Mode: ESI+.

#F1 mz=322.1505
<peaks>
73.0658; 100 [C4H9O+]
101.0604; 26 [C5H9O2+]
115.0758; 49 [C6H11O2+]
143.0706; 52
171.1016; 44 [C9H15O3+ (C4H9NO5 lost)]
179.0705; 12 [C10H11O3+ (C3H13NO5 lost)]
219.0905; 25 [C12H13NO3+•]
245.0696; 29
263.0801; 21
289.0601; 15
</peaks>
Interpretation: Tentative composition C13H24NO8+. This scan alone may not settle the call. Retention 375 s.

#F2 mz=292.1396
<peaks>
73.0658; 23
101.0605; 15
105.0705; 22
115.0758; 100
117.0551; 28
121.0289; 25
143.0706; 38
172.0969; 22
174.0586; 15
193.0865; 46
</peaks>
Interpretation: Ranked ion formulas (unconfirmed): C12H22NO7+ 0.61. If C12H22NO7+: fragment formulas: 193.0865 C11H13O3+, 172.0969 C8H14NO3+, 121.0289 C7H5O2+, 117.0551 C5H9O3+, 115.0758 C6H11O2+, 105.0705 C8H9+, 101.0605 C5H9O2+, 73.0658 C4H9O+. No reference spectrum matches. Retention 366 s.

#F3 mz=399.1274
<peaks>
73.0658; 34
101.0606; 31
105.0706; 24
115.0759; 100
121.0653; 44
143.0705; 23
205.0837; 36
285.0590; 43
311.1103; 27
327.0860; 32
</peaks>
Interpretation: Low-mass fragments fit 105.0706 C8H9+, 101.0606 C5H9O2+, 73.0658 C4H9O+. Ranked ion formulas (unconfirmed): C16H24NaO10+ 0.26; C12H24N4O9P+ 0.20. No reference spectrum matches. Retention 367 s.

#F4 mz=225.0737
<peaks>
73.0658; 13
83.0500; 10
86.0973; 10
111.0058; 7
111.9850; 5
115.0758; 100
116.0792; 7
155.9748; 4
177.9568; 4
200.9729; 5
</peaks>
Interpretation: Low-mass fragments fit 83.0500 C5H7O+, 73.0658 C4H9O+. No formula scored well. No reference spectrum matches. Retention 366 s.

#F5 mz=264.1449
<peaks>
73.0658; 93 [C4H9O+ (C7H13NO5 lost)]
91.0551; 100 [C7H7+ (C4H15NO6 lost)]
111.0445; 74 [C6H7O2+ (C5H15NO4 lost)]
115.0758; 83 [C6H11O2+ (C5H11NO4 lost)]
121.0652; 63 [C8H9O+ (C3H13NO5 lost)]
129.0914; 49 [C7H13O2+ (C4H9NO4 lost)]
143.0706; 66
145.0498; 52 [C6H9O4+ (C5H13NO2 lost)]
178.0324; 93
229.1068; 63 [C11H17O5+ (H2O + NH3 lost)]
</peaks>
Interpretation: Tentative composition C11H22NO6+. This scan alone may not settle the call. Retention 373 s.

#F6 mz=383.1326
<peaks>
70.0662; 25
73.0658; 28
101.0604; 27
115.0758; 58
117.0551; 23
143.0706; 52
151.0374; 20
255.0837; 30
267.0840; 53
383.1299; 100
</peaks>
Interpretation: Low-mass fragments fit 117.0551 C5H9O3+, 73.0658 C4H9O+, 70.0662 C4H8N+. Often a marker: 70.0662 (proline immonium); isomers are possible. No formula scored well. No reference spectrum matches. Retention 370 s.

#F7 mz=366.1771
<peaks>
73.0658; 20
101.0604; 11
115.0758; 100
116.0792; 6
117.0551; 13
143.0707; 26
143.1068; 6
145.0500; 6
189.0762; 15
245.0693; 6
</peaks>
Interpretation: Low-mass fragments fit 117.0551 C5H9O3+, 101.0604 C5H9O2+, 73.0658 C4H9O+. Ranked ion formulas (unconfirmed): C15H28NO9+ 0.27. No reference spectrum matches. Retention 376 s.

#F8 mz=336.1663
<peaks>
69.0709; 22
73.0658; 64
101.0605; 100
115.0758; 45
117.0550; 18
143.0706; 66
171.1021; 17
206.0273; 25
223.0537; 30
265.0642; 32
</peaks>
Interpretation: Low-mass fragments fit 117.0550 C5H9O3+, 101.0605 C5H9O2+, 73.0658 C4H9O+, 69.0709 C5H9+. Ranked ion formulas (unconfirmed): C14H26NO8+ 0.24. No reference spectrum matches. Retention 376 s.

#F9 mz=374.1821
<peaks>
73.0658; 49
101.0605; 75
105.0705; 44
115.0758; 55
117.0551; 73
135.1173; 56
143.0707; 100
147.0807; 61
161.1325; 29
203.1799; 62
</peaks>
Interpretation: Low-mass fragments fit 161.1325 C12H17+, 135.1173 C10H15+, 117.0551 C5H9O3+, 105.0705 C8H9+, 101.0605 C5H9O2+, 73.0658 C4H9O+. Ranked ion formulas (unconfirmed): C17H28NO8+ 0.34. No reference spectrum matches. Retention 372 s.

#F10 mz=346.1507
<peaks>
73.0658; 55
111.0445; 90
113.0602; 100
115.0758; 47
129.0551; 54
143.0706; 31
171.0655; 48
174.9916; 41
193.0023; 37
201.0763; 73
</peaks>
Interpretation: Low-mass fragments fit 73.0658 C4H9O+. Ranked ion formulas (unconfirmed): C15H24NO8+ 0.44. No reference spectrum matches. Retention 373 s.

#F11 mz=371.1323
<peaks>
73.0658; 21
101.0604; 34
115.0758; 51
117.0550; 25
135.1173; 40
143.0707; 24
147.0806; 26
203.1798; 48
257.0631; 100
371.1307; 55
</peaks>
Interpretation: Low-mass fragments fit 135.1173 C10H15+, 117.0550 C5H9O3+, 101.0604 C5H9O2+, 73.0658 C4H9O+. Ranked ion formulas (unconfirmed): C21H23O4S+ 0.09. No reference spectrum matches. Retention 371 s.

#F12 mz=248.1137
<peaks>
73.0658; 64 [C4H9O+ (C6H9NO5 lost)]
86.0974; 17 [C5H12N+ (C5H6O6 lost)]
101.0242; 21 [C4H5O3+ (C6H13NO3 lost)]
101.0605; 25 [C5H9O2+ (C5H9NO4 lost)]
115.0758; 74 [C6H11O2+ (C4H7NO4 lost)]
119.0530; 36
121.0288; 16 [C7H5O2+ (C3H13NO4 lost)]
143.0707; 100
157.0863; 17 [C8H13O3+ (C2H5NO3 lost)]
175.0607; 18 [C7H11O5+ (C3H7NO lost)]
</peaks>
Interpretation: Tentative composition C10H18NO6+. Retention 367 s.

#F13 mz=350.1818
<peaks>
73.0658; 30 [C4H9O+]
101.0604; 16 [C5H9O2+]
115.0758; 100 [C6H11O2+]
129.0553; 10 [C6H9O3+]
143.0706; 50
143.1070; 20 [C8H15O2+]
171.1020; 9 [C9H15O3+ (C6H13NO5 lost)]
187.0968; 10 [C9H15O4+ (C6H13NO4 lost)]
219.0176; 8
315.1437; 10 [C15H23O7+ (H2O + NH3 lost)]
</peaks>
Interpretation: Tentative composition C15H28NO8+. This scan alone may not settle the call. Retention 375 s.

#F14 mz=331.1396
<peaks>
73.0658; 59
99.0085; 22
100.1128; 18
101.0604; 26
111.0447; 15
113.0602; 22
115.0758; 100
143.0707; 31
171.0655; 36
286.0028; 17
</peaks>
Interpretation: Low-mass fragments fit 101.0604 C5H9O2+, 100.1128 C6H14N+, 99.0085 C4H3O3+, 73.0658 C4H9O+. Ranked ion formulas (unconfirmed): C16H19N4O4+ 0.34. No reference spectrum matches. Retention 369 s.

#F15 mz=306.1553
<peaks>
73.0658; 25 [C4H9O+]
101.0605; 15 [C5H9O2+]
105.0705; 24 [C8H9+]
111.0445; 8 [C6H7O2+ (C7H17NO5 lost)]
115.0758; 100 [C6H11O2+ (C7H13NO5 lost)]
117.0551; 14 [C5H9O3+ (C8H15NO4 lost)]
129.0552; 26 [C6H9O3+ (C7H15NO4 lost)]
143.0706; 41
204.1833; 7
273.1336; 8
</peaks>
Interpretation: Tentative composition C13H24NO7+. Retention 368 s.

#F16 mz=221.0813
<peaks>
73.0658; 100 [C4H9O+ (C8H4O3 lost)]
101.0604; 63 [C5H9O2+ (C7H4O2 lost)]
115.0758; 26
121.0289; 90 [C7H5O2+ (C5H8O2 lost)]
121.0652; 58 [C8H9O+ (C4H4O3 lost)]
122.0322; 7
135.1172; 10
181.0863; 6
205.1591; 16
219.1745; 22
</peaks>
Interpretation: C12H13O4+; most likely C12H12O4 as [M+H]+. No structure assigned. Retention 366 s.

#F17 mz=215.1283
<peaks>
69.0709; 12 [C5H9+ (C6H10O4 lost)]
73.0658; 35 [C4H9O+ (C7H10O3 lost)]
87.0449; 11 [C4H7O2+ (C7H12O2 lost)]
101.0604; 100 [C5H9O2+ (C6H10O2 lost)]
115.0758; 84 [C6H11O2+ (C5H8O2 lost)]
117.0550; 14 [C5H9O3+ (C6H10O lost)]
129.0551; 10 [C6H9O3+ (C5H10O lost)]
145.0498; 21 [C6H9O4+ (C5H10 lost)]
146.1177; 10
173.0811; 11 [C8H13O4+ (C3H6 lost)]
</peaks>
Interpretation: Tentative composition C11H19O4+. Retention 369 s.

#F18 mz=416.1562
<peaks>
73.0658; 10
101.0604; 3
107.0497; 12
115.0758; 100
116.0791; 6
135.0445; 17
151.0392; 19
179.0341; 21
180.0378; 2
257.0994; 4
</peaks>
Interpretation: Low-mass fragments fit 73.0658 C4H9O+. No formula scored well. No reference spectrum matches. Retention 366 s.

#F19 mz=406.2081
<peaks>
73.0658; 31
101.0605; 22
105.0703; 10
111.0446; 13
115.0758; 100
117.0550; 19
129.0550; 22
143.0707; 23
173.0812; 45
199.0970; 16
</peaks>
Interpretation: Ranked ion formulas (unconfirmed): C18H32NO9+ 0.52; C19H36NO4S2+ 0.12. If C18H32NO9+: fragment formulas: 199.0970 C10H15O4+, 173.0812 C8H13O4+, 129.0550 C6H9O3+, 117.0550 C5H9O3+, 115.0758 C6H11O2+, 111.0446 C6H7O2+, 105.0703 C8H9+, 101.0605 C5H9O2+, 73.0658 C4H9O+. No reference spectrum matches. Retention 370 s.

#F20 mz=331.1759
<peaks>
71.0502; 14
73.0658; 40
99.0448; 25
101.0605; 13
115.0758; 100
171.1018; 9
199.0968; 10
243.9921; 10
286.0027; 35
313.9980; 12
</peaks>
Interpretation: Low-mass fragments fit 101.0605 C5H9O2+, 99.0448 C5H7O2+, 73.0658 C4H9O+, 71.0502 C4H7O+. No formula scored well. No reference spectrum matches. Retention 374 s.

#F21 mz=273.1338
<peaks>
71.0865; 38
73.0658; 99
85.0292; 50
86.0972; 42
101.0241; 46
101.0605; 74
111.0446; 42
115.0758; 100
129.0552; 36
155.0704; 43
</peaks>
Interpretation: Low-mass fragments fit 101.0605 C5H9O2+, 101.0241 C4H5O3+, 86.0972 C5H12N+, 85.0292 C4H5O2+, 73.0658 C4H9O+, 71.0865 C5H11+. Often a marker: 86.0972 (leucine or isoleucine immonium); isomers are possible. No formula scored well. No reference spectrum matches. Retention 367 s.

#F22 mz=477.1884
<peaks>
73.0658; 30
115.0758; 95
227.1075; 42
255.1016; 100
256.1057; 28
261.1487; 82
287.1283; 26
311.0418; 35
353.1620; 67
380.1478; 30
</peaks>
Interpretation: Low-mass fragments fit 73.0658 C4H9O+. No formula scored well. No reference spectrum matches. Retention 370 s.

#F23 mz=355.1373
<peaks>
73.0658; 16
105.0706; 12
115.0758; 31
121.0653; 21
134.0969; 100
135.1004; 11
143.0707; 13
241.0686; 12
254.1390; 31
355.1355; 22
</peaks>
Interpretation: Tentative composition C15H24NaO8+. This ion alone may not settle the call. Retention 369 s.

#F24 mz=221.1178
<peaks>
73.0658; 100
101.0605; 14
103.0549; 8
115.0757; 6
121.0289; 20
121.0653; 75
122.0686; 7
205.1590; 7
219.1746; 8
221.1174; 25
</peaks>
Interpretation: Ranked ion formulas (unconfirmed): C13H17O3+ 0.71. If C13H17O3+: assigned ions: 121.0653 C8H9O+, 121.0289 C7H5O2+, 115.0757 C6H11O2+, 103.0549 C8H7+, 101.0605 C5H9O2+, 73.0658 C4H9O+. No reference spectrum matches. Retention 371 s.

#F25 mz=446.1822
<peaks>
69.0709; 63 [C5H9+]
73.0658; 54 [C4H9O+]
101.0603; 50 [C5H9O2+]
107.0497; 97 [C7H7O+]
115.0757; 97 [C6H11O2+]
143.1070; 100 [C8H15O2+]
151.0393; 59 [C8H7O3+]
205.1017; 80 [C16H13+]
271.0966; 51 [C16H15O4+ (C7H13NO4 lost)]
428.1703; 54 [C23H26NO7+ (H2O lost)]
</peaks>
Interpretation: Tentative composition C23H28NO8+. Retention 373 s.

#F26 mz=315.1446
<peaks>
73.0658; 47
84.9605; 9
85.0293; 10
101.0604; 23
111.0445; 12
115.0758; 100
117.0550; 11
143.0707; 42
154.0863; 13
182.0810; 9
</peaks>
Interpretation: Ranked ion formulas (unconfirmed): C15H23O7+ 0.54; C16H19N4O3+ 0.45. Top candidate: [M+H]+ of C15H22O7. If C15H23O7+: fragment formulas: 117.0550 C5H9O3+, 115.0758 C6H11O2+, 111.0445 C6H7O2+, 101.0604 C5H9O2+, 85.0293 C4H5O2+, 73.0658 C4H9O+. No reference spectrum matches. Retention 367 s.

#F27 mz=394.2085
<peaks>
73.0658; 30 [C4H9O+]
101.0604; 30 [C5H9O2+]
105.0706; 11 [C8H9+]
115.0758; 100 [C6H11O2+]
117.0550; 32 [C5H9O3+]
129.0550; 16 [C6H9O3+]
143.0706; 99
149.0236; 29 [C8H5O3+]
150.0268; 22
159.0654; 25 [C7H11O4+]
</peaks>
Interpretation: Tentative composition C17H32NO9+. Retention 370 s.

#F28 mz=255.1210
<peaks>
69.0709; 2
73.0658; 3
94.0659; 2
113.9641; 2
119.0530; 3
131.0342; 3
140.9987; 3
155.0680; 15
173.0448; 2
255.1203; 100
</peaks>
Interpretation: Low-mass fragments fit 94.0659 C6H8N+, 73.0658 C4H9O+, 69.0709 C5H9+. No formula scored well. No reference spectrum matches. Retention 374 s.

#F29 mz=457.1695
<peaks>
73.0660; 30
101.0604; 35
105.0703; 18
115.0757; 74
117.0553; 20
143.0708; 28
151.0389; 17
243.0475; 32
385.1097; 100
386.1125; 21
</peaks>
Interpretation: Low-mass fragments fit 117.0553 C5H9O3+, 105.0703 C8H9+, 101.0604 C5H9O2+, 73.0660 C4H9O+. No formula scored well. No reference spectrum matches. Retention 369 s.

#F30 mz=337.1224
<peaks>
69.0710; 15 [C5H9+]
73.0658; 72 [C4H9O+]
101.0605; 100 [C5H9O2+]
115.0758; 54 [C6H11O2+]
117.0551; 24 [C5H9O3+]
121.0653; 19 [C8H9O+]
143.0707; 84
206.0275; 53 [C10H8NO2S+ (C6H13NO2 lost)]
223.0539; 58 [C10H11N2O2S+ (C6H10O2 lost)]
265.0642; 70 [C12H13N2O3S+ (C4H8O lost)]
</peaks>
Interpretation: Tentative composition C16H21N2O4S+. Retention 367 s.

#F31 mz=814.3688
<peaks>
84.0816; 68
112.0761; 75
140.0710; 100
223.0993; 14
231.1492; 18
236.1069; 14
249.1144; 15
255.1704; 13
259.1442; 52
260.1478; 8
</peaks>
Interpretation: Low-mass fragments fit 84.0816 C5H10N+. Often a marker: 84.0816 (lysine or pipecolate immonium); isomers are possible. No formula scored well. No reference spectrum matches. Retention 373 s.

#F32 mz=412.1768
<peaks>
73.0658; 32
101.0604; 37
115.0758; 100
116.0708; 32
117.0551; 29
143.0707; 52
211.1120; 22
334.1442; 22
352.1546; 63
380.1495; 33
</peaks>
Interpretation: Low-mass fragments fit 117.0551 C5H9O3+, 116.0708 C5H10NO2+, 101.0604 C5H9O2+, 73.0658 C4H9O+. Ranked ion formulas (unconfirmed): C23H26NO6+ 0.40. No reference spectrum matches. Retention 373 s.

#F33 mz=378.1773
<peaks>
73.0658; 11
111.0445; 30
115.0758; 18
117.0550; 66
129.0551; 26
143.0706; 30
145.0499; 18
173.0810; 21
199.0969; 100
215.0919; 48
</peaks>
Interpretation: Low-mass fragments fit 117.0550 C5H9O3+, 73.0658 C4H9O+. No formula scored well. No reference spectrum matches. Retention 371 s.

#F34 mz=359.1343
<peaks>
73.0658; 61 [C4H9O+]
101.0605; 23 [C5H9O2+]
107.0497; 14 [C7H7O+]
111.0446; 15 [C6H7O2+]
115.0758; 39 [C6H11O2+]
117.0550; 17 [C5H9O3+]
129.0550; 12 [C6H9O3+]
143.0706; 100
164.0835; 25 [C10H12O2+•]
199.0966; 11 [C10H15O4+ (C6H8O5 lost)]
</peaks>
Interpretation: C16H23O9+; most likely C16H22O9 as [M+H]+. No structure assigned. Retention 373 s.

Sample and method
Species: Fusarium fujikuroi
MS platform: Q Exactive
Material: culture extract
Medium: high-nitrogen ICI medium (60 mM NH4NO3)
Treatment: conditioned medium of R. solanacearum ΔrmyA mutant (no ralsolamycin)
Study: Fusarium
